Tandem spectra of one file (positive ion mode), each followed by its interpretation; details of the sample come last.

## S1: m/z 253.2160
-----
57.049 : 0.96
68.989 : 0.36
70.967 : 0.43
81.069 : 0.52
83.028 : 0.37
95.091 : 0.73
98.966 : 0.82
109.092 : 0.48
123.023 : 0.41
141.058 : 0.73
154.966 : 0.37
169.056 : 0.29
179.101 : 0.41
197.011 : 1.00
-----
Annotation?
Tentative composition C16H29O2+. Some main peaks are unassigned, so the spectrum may be mixed. RT = 17.2 min

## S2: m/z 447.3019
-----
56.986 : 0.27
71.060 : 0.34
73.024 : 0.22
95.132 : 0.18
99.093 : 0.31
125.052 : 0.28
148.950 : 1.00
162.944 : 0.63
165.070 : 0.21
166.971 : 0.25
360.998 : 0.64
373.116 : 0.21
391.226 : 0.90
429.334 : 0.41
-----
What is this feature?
Not annotated. RT = 17.3 min

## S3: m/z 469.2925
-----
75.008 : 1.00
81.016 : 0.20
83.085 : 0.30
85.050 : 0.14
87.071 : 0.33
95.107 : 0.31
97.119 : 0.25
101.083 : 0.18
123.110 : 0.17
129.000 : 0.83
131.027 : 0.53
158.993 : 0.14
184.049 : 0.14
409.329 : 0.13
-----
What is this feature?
No confident match or formula. RT = 17.3 min

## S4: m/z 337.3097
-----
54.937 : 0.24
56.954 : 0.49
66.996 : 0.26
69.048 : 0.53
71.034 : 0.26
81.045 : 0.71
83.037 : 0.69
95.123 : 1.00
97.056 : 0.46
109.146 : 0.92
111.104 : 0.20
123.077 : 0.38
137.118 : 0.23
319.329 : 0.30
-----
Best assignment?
Unknown. RT = 17.1 min

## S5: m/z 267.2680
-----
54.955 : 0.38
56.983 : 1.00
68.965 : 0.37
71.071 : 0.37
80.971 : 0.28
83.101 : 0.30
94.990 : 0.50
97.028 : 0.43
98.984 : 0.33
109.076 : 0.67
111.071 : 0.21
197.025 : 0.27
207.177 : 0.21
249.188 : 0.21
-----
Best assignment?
Unassigned. RT = 17.2 min

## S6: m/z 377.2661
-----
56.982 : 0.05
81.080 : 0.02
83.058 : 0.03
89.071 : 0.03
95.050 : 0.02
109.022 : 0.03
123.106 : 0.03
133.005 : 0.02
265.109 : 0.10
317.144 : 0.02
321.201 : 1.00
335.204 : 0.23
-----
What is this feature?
Tentative composition C21H38NaO4+. Another ion of the same compound would help confirm this. RT = 17.3 min

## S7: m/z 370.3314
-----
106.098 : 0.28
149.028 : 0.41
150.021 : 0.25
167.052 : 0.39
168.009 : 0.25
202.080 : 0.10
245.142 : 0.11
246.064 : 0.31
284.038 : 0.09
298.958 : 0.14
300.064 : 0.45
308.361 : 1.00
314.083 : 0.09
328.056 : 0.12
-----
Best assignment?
Tentative composition C22H44NO3+. Some main peaks are unassigned, so the spectrum may be mixed. RT = 17.3 min

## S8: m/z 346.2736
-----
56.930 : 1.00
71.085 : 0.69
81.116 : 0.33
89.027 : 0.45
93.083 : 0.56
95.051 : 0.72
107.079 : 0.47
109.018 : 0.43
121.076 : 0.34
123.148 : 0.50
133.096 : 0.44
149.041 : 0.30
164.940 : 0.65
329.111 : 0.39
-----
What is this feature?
Tentative composition C22H36NO2+. Some main peaks are unassigned, so the spectrum may be mixed. RT = 17.2 min

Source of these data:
Organism or sample type: Homo sapiens
Acquired on: Orbitrap Eclipse
Preparation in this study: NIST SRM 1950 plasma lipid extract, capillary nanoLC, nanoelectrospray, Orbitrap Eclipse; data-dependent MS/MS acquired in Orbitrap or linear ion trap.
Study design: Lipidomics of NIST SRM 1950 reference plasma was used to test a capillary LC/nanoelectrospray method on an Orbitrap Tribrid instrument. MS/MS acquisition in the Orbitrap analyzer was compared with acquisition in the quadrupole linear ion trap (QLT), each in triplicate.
Method: MS/MS in quadrupole linear ion trap
Material: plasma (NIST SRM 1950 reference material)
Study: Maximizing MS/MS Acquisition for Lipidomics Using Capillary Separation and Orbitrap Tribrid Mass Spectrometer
